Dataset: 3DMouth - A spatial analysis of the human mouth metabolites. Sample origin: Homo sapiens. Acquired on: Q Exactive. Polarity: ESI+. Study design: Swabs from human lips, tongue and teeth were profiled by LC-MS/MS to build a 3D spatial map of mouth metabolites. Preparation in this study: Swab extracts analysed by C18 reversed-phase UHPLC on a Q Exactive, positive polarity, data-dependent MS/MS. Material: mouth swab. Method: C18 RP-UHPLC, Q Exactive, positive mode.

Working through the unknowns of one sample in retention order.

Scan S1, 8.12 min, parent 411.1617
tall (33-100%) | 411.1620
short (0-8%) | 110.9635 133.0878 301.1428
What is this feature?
Tentative composition C18H28NaO9+. This ion alone may not settle the call.

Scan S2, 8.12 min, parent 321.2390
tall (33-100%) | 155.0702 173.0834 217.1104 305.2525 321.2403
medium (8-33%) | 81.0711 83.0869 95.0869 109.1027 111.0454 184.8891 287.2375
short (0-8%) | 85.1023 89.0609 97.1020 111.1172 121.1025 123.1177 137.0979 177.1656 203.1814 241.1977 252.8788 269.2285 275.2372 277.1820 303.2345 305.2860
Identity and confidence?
Tentative composition C18H34NaO3+. This scan alone may not settle the call.

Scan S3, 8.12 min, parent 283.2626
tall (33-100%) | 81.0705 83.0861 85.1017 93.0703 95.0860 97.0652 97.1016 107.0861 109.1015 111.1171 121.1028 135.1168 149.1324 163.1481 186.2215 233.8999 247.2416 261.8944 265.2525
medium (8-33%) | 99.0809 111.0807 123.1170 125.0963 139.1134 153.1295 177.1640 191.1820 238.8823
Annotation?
Composition C18H35O2+; not identified further. This scan alone may not settle the call.
Fragment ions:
m/z 265.2525 C18H33O+ (loss of H2O)
m/z 247.2416 C18H31+ (loss of 2 H2O)
m/z 149.1324 C11H17+
m/z 139.1134 C9H15O+
m/z 135.1168 C10H15+
m/z 125.0963 C8H13O+
m/z 123.1170 C9H15+
m/z 121.1028 C9H13+
m/z 111.1171 C8H15+
m/z 111.0807 C7H11O+
m/z 109.1015 C8H13+
m/z 107.0861 C8H11+
m/z 99.0809 C6H11O+
m/z 97.1016 C7H13+
m/z 97.0652 C6H9O+
m/z 95.0860 C7H11+
m/z 93.0703 C7H9+
m/z 85.1017 C6H13+
m/z 83.0861 C6H11+
m/z 81.0705 C6H9+

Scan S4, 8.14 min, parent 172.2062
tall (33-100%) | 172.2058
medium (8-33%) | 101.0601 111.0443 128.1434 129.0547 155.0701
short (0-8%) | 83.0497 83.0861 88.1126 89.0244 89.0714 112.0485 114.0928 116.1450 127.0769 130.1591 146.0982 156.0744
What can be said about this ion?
Tentative composition C11H26N+. The call may need more than this one scan.

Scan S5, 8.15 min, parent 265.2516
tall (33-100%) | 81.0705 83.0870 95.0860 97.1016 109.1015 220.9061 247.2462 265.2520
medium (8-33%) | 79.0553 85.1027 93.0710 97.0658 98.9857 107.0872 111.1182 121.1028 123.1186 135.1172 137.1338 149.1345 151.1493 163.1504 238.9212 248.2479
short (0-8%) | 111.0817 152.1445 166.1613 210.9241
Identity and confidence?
Composition C18H33O+; not identified further. Class: Fatty Acyls. This scan alone may not settle the call.
Fragment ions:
m/z 265.2520 C18H33O+ (precursor)
m/z 151.1493 C11H19+
m/z 137.1338 C10H17+
m/z 135.1172 C10H15+
m/z 121.1028 C9H13+
m/z 111.1182 C8H15+
m/z 111.0817 C7H11O+
m/z 109.1015 C8H13+
m/z 107.0872 C8H11+
m/z 97.1016 C7H13+
m/z 97.0658 C6H9O+
m/z 95.0860 C7H11+
m/z 93.0710 C7H9+
m/z 85.1027 C6H13+
m/z 83.0870 C6H11+
m/z 81.0705 C6H9+
m/z 79.0553 C6H7+

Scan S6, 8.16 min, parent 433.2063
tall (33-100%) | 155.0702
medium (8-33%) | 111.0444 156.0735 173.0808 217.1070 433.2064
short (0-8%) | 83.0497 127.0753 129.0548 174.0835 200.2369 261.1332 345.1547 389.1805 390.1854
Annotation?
[M+H]+ of C20H32O10; best candidate, uncertain: 1,4,7,14,17,20-hexaoxacyclohexacosane-8,13,21,26-tetrone, O=C1CCCCC(=O)OCCOCCOC(=O)CCCCC(=O)OCCOCCO1. Class: Carboxylic acids and derivatives.
Ranked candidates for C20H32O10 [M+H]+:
1,4,7,14,17,20-hexaoxacyclohexacosane-8,13,21,26-tetrone, O=C1CCCCC(=O)OCCOCCOC(=O)CCCCC(=O)OCCOCCO1: 0.67
something else: 0.33
Fragment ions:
m/z 433.2064 C20H33O10+ (precursor)
m/z 389.1805 C18H29O9+ (loss of C2H4O)
m/z 217.1070 C10H17O5+
m/z 173.0808 C8H13O4+
m/z 155.0702 C8H11O3+
m/z 127.0753 C7H11O2+
m/z 111.0444 C6H7O2+
m/z 83.0497 C5H7O+

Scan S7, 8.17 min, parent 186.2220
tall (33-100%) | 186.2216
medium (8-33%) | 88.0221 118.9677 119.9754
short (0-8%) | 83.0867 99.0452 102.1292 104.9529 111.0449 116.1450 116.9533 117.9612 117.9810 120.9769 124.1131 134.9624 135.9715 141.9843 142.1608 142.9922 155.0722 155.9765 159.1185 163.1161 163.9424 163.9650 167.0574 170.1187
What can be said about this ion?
Tentative composition C12H28N+. This scan alone may not settle the call.

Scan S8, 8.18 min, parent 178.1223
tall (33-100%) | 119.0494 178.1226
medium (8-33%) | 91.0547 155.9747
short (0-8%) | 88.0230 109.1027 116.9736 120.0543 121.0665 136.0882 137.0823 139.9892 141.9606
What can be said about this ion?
Composition C11H16NO+; not identified further. This scan alone may not settle the call.
Fragment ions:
m/z 178.1226 C11H16NO+ (precursor)
m/z 121.0665 C8H9O+ (loss of C3H7N)
m/z 119.0494 C8H7O+ (loss of C3H9N)
m/z 91.0547 C7H7+ (loss of C4H9NO)

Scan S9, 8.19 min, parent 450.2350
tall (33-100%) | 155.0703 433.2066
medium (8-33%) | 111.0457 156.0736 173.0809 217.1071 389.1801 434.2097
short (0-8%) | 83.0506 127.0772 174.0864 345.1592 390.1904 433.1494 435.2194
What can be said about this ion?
Likely 1,4,7,14,17,20-hexaoxacyclohexacosane-8,13,21,26-tetrone, O=C1CCCCC(=O)OCCOCCOC(=O)CCCCC(=O)OCCOCCO1 (C20H32O10, [M+NH4]+). Class: Carboxylic acids and derivatives.
Ranked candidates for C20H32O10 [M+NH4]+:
1,4,7,14,17,20-hexaoxacyclohexacosane-8,13,21,26-tetrone, O=C1CCCCC(=O)OCCOCCOC(=O)CCCCC(=O)OCCOCCO1: 0.74
something else: 0.26
Fragment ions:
m/z 433.2066 C20H33O10+ (loss of NH3)
m/z 389.1801 C18H29O9+ (loss of C2H7NO)
m/z 217.1071 C10H17O5+
m/z 173.0809 C8H13O4+
m/z 155.0703 C8H11O3+
m/z 111.0457 C6H7O2+
m/z 83.0506 C5H7O+

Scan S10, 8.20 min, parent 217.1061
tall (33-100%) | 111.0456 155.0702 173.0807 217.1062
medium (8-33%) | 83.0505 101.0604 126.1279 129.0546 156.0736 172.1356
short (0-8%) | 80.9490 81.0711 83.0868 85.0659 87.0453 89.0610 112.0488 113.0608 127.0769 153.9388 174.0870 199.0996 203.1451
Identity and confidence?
[M+H]+ of C10H16O5; best candidate, uncertain: Lactone G (AA-DEG), O=C1CCCCC(=O)OCCOCCO1.
Ranked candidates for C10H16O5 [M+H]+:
Lactone G (AA-DEG), O=C1CCCCC(=O)OCCOCCO1: 0.62
something else: 0.38
Fragment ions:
m/z 217.1062 C10H17O5+ (precursor)
m/z 173.0807 C8H13O4+ (loss of C2H4O)
m/z 155.0702 C8H11O3+ (loss of C2H6O2)
m/z 129.0546 C6H9O3+ (loss of C4H8O2)
m/z 127.0769 C7H11O2+ (loss of C3H6O3)
m/z 111.0456 C6H7O2+
m/z 101.0604 C5H9O2+
m/z 89.0610 C4H9O2+
m/z 87.0453 C4H7O2+
m/z 85.0659 C5H9O+
m/z 83.0505 C5H7O+
m/z 81.0711 C6H9+

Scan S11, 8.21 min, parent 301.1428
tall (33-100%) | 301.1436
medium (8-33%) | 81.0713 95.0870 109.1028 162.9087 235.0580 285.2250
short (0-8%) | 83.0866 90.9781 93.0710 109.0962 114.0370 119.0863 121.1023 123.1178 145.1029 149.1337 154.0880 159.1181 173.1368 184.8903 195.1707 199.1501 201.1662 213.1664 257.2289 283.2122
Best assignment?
Tentative composition C18H21O4+. This scan alone may not settle the call.
Fragment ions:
m/z 301.1436 C18H21O4+ (precursor)
m/z 213.1664 C16H21+ (loss of C2O4)
m/z 199.1501 C15H19+
m/z 159.1181 C12H15+
m/z 149.1337 C11H17+
m/z 145.1029 C11H13+
m/z 123.1178 C9H15+
m/z 121.1023 C9H13+
m/z 119.0863 C9H11+
m/z 109.1028 C8H13+
m/z 95.0870 C7H11+
m/z 93.0710 C7H9+
m/z 83.0866 C6H11+
m/z 81.0713 C6H9+

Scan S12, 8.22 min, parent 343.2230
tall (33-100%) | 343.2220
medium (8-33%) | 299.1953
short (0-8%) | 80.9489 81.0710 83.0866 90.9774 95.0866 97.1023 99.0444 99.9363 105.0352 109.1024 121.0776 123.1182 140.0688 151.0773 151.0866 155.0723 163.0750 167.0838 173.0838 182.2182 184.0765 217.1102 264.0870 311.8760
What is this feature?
Low-mass fragments fit 123.1182 C9H15+, 109.1024 C8H13+, 97.1023 C7H13+, 95.0866 C7H11+, 83.0866 C6H11+, 81.0710 C6H9+. No formula scored well. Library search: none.

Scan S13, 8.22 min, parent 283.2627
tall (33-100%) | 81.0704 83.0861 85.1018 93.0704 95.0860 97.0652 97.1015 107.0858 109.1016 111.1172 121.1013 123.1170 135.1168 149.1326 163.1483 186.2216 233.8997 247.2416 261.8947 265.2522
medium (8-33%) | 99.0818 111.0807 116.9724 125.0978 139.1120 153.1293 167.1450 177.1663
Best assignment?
Composition C18H35O2+; not identified further. This scan alone may not settle the call.
Fragment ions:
m/z 265.2522 C18H33O+ (loss of H2O)
m/z 247.2416 C18H31+ (loss of 2 H2O)
m/z 167.1450 C11H19O+
m/z 153.1293 C10H17O+
m/z 149.1326 C11H17+
m/z 139.1120 C9H15O+
m/z 135.1168 C10H15+
m/z 125.0978 C8H13O+
m/z 123.1170 C9H15+
m/z 121.1013 C9H13+
m/z 111.1172 C8H15+
m/z 111.0807 C7H11O+
m/z 109.1016 C8H13+
m/z 107.0858 C8H11+
m/z 99.0818 C6H11O+
m/z 97.1015 C7H13+
m/z 97.0652 C6H9O+
m/z 95.0860 C7H11+
m/z 93.0704 C7H9+
m/z 85.1018 C6H13+
m/z 83.0861 C6H11+
m/z 81.0704 C6H9+

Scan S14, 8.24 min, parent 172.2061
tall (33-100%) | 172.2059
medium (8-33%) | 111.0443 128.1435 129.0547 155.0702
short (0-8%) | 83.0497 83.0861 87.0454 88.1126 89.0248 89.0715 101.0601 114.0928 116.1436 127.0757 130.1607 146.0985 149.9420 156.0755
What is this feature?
Tentative composition C11H26N+. The call may need more than this one scan.

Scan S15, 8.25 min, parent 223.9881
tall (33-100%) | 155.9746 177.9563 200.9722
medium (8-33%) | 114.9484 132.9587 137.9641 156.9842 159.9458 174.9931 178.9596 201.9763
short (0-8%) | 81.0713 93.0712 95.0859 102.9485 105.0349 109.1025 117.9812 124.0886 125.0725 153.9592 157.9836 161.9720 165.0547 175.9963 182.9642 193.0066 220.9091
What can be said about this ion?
Reads as inorganic or metal-containing ion.

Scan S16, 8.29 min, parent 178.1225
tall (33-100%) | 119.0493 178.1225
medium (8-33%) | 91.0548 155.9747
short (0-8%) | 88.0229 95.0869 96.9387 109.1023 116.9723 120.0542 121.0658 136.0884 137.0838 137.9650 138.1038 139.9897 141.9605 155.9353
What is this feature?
Composition C11H16NO+; not identified further. This scan alone may not settle the call.
Fragment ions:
m/z 178.1225 C11H16NO+ (precursor)
m/z 119.0493 C8H7O+ (loss of C3H9N)
m/z 95.0869 C7H11+ (loss of C4H5NO)
m/z 91.0548 C7H7+ (loss of C4H9NO)

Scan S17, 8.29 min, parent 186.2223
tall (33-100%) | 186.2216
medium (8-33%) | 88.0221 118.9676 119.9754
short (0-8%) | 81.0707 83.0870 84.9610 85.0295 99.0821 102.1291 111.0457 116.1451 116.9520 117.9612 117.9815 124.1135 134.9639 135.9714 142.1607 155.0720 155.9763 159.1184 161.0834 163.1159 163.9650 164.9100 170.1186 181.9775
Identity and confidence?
Tentative composition C12H28N+. This scan alone may not settle the call.

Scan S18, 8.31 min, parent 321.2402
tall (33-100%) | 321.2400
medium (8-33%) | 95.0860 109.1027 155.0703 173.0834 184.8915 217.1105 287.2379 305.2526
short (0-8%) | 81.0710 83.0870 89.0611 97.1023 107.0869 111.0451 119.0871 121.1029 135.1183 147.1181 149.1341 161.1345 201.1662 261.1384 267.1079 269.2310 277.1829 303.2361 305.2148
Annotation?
Tentative composition C18H34NaO3+. This scan alone may not settle the call.

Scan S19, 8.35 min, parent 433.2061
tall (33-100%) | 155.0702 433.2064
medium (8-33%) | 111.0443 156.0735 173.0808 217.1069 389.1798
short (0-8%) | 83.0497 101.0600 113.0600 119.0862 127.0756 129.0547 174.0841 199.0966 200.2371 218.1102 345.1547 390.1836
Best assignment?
[M+H]+ of C20H32O10; best candidate, uncertain: 1,4,7,14,17,20-hexaoxacyclohexacosane-8,13,21,26-tetrone, O=C1CCCCC(=O)OCCOCCOC(=O)CCCCC(=O)OCCOCCO1. Class: Carboxylic acids and derivatives.
Ranked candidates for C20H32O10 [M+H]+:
1,4,7,14,17,20-hexaoxacyclohexacosane-8,13,21,26-tetrone, O=C1CCCCC(=O)OCCOCCOC(=O)CCCCC(=O)OCCOCCO1: 0.67
something else: 0.33
Fragment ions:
m/z 433.2064 C20H33O10+ (precursor)
m/z 389.1798 C18H29O9+ (loss of C2H4O)
m/z 217.1069 C10H17O5+
m/z 173.0808 C8H13O4+
m/z 155.0702 C8H11O3+
m/z 129.0547 C6H9O3+
m/z 127.0756 C7H11O2+
m/z 111.0443 C6H7O2+
m/z 83.0497 C5H7O+
